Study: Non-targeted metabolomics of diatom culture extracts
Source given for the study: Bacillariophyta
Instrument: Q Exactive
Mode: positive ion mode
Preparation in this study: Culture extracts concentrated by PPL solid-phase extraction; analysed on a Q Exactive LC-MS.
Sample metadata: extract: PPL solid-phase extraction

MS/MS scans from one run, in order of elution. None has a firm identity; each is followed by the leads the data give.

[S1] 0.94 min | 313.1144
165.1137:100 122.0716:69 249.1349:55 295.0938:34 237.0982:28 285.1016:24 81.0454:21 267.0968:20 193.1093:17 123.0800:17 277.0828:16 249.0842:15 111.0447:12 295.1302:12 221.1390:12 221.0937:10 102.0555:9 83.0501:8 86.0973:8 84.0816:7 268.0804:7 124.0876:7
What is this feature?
Fragments with one fitting formula: 165.1137 C8H13N4+, 122.0716 C6H8N3+, 102.0555 C4H8NO2+. No formula scored well. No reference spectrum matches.

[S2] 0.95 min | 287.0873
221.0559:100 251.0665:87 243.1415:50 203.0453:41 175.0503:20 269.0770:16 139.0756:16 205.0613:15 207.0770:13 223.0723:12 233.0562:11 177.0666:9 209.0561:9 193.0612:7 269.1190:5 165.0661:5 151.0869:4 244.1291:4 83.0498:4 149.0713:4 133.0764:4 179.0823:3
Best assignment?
Mass differences fit H2O to 269.0770, 2 H2O to 251.0665, 3 H2O to 233.0562, CH2O2 + H2O to 223.0723. Ion C11H15N2O7+, likely [M+H]+ of C11H14N2O7; structure open.

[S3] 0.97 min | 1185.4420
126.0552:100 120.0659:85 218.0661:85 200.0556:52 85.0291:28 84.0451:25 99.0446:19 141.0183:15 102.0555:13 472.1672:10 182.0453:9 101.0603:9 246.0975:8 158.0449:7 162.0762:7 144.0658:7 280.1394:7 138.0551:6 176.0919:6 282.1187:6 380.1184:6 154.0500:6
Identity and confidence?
Fragments with one fitting formula: 141.0183 C6H5O4+, 126.0552 C6H8NO2+, 120.0659 C4H10NO3+, 102.0555 C4H8NO2+, 99.0446 C5H7O2+. No formula scored well. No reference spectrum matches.

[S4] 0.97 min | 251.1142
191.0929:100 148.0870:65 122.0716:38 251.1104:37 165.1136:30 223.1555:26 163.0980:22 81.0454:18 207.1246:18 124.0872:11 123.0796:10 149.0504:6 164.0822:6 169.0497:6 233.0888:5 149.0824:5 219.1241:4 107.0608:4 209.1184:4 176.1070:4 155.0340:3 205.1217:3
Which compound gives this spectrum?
Mass differences fit CO2 to 207.1246, C2H4O2 to 191.0929, C3H2O3 to 165.1136, C5H7NO3 to 122.0716. Fragments with one fitting formula: 165.1136 C8H13N4+, 163.0980 C8H11N4+, 148.0870 C8H10N3+, 124.0872 C6H10N3+, 122.0716 C6H8N3+. Formula candidates: C11H15N4O3+ (73% of fragment height). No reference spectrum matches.

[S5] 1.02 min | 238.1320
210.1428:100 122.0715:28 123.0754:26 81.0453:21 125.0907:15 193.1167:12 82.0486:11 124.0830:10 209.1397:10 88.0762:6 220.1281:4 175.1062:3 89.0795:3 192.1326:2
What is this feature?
Fragments with one fitting formula: 122.0715 C6H8N3+, 88.0762 C4H10NO+, 81.0453 C4H5N2+. No formula scored well. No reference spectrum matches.

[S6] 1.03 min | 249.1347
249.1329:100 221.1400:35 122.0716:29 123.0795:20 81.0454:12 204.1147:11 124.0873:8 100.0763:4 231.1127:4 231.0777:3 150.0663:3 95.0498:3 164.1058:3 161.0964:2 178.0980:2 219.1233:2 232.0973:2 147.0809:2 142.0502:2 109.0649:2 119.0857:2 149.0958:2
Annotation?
Mass differences fit CO to 221.1400. Fragments with one fitting formula: 124.0873 C6H10N3+, 122.0716 C6H8N3+, 119.0857 C9H11+, 100.0763 C5H10NO+. Formula candidates: C12H17N4O2+ (65% of fragment height). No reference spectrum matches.

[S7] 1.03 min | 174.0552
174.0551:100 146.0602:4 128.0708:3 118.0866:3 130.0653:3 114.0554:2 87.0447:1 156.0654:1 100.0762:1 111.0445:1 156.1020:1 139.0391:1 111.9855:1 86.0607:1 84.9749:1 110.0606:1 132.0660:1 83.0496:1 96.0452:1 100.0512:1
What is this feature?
Mass differences fit CO to 146.0602, CO2 to 130.0653. Tentative composition C10H8NO2+. This scan alone may not settle the call.

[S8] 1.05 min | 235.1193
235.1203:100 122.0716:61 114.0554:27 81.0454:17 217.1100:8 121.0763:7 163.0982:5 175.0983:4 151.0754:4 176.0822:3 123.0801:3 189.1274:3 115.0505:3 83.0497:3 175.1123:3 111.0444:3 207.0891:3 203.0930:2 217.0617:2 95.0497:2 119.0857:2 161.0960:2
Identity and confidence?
Mass differences fit H2O to 217.1100. Tentative composition C11H15N4O2+. This scan alone may not settle the call.
